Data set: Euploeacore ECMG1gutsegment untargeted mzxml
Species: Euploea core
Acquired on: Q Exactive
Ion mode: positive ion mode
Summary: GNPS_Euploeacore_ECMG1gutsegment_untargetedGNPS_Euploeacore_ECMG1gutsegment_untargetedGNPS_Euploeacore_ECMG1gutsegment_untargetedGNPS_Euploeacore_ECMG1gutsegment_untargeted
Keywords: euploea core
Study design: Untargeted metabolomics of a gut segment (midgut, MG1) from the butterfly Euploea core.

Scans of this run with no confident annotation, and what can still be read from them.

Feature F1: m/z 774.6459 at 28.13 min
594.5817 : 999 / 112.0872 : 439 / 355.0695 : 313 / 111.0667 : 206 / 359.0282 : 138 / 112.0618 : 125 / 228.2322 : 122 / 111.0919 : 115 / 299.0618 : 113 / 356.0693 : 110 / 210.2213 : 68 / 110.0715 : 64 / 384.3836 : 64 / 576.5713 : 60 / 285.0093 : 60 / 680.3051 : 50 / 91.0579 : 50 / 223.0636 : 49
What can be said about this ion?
Probably HexCer 38:0;O3, C44H87NO9, as [M+H]+.

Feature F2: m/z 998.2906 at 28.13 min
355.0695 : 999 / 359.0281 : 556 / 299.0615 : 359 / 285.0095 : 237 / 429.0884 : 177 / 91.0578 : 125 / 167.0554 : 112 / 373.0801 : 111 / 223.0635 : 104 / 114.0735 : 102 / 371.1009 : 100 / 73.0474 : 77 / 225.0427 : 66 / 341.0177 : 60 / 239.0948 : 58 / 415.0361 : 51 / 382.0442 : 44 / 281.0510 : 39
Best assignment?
Reads as siloxane background ion.

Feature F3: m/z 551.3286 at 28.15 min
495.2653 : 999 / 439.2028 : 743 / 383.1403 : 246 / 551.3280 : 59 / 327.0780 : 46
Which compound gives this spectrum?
[M+H]+ of C34H47O4P; best candidate, uncertain: bis(2,4-ditert-butylphenyl) phenyl phosphate, CC(C)(C)c1ccc(OP(=O)(Oc2ccccc2)Oc2ccc(C(C)(C)C)cc2C(C)(C)C)c(C(C)(C)C)c1. Likely class: Organic phosphoric acids and derivatives.
Peak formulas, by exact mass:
- 551.3280: C34H48O4P+ precursor
- 495.2653: C30H40O4P+ (C4H8 lost)
- 439.2028: C26H32O4P+
- 383.1403: C22H24O4P+
- 327.0780: C18H16O4P+
Chance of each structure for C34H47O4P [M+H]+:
- bis(2,4-ditert-butylphenyl) phenyl phosphate, CC(C)(C)c1ccc(OP(=O)(Oc2ccccc2)Oc2ccc(C(C)(C)C)cc2C(C)(C)C)c(C(C)(C)C)c1 0.55
- something else 0.45

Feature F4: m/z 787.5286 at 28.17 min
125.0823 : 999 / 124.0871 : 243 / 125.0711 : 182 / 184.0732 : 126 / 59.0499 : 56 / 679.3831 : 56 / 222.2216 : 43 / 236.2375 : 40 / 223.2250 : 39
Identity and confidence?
Small ions: 125.0823 C5H9N4+, 125.0711 C6H9N2O+, 124.0871 C6H10N3+, 59.0499 C3H7O+.

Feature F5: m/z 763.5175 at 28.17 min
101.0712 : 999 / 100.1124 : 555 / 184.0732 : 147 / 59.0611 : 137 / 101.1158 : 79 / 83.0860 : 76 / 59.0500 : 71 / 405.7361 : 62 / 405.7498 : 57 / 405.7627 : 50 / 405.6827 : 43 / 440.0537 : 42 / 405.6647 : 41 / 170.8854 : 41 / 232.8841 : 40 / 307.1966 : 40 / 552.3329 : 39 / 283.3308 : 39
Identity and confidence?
Small ions: 101.0712 C4H9N2O+, 100.1124 C6H14N+, 83.0860 C6H11+, 59.0611 C2H7N2+, 59.0500 C3H7O+.

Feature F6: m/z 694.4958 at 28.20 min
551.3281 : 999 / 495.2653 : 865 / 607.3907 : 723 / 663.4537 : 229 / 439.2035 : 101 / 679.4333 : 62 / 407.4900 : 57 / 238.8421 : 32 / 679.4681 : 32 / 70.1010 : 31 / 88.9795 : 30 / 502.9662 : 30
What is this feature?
Losses from the precursor: CH5N to 663.4537. Candidate ion formulas, none certain: C36H74NO7P2+ (65% of fragment height).

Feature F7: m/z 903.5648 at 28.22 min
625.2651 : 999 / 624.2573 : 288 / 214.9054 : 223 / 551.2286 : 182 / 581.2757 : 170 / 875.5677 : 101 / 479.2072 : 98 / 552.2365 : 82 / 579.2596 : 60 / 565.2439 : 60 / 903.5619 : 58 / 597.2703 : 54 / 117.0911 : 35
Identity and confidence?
Ion formula probably C55H75N4O7+.
Peak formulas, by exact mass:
- 903.5619: C55H75N4O7+ precursor
- 875.5677: C54H75N4O6+ (CO lost)
- 625.2651: C35H37N4O7+
- 624.2573: C35H36N4O7+•
- 597.2703: C34H37N4O6+
- 581.2757: C34H37N4O5+
- 579.2596: C34H35N4O5+
- 565.2439: C33H33N4O5+
- 552.2365: C34H34NO6+
- 551.2286: C32H31N4O5+

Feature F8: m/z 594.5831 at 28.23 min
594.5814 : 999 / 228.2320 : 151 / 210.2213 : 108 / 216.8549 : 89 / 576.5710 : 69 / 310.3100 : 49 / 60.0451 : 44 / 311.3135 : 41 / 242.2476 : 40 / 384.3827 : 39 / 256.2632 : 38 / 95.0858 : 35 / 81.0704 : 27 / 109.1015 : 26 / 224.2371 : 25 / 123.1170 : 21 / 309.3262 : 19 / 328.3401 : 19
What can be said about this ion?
Ion C38H76NO3+, likely [M+H]+ of C38H75NO3; structure open. Likely class: Sphingolipids.
Peak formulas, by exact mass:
- 594.5814: C38H76NO3+ precursor
- 576.5710: C38H74NO2+ (H2O lost)
- 384.3827: C24H50NO2+
- 310.3100: C20H40NO+
- 256.2632: C16H34NO+
- 242.2476: C15H32NO+
- 228.2320: C14H30NO+
- 224.2371: C15H30N+
- 210.2213: C14H28N+
- 123.1170: C9H15+
- 109.1015: C8H13+
- 95.0858: C7H11+
- 81.0704: C6H9+
- 60.0451: C2H6NO+
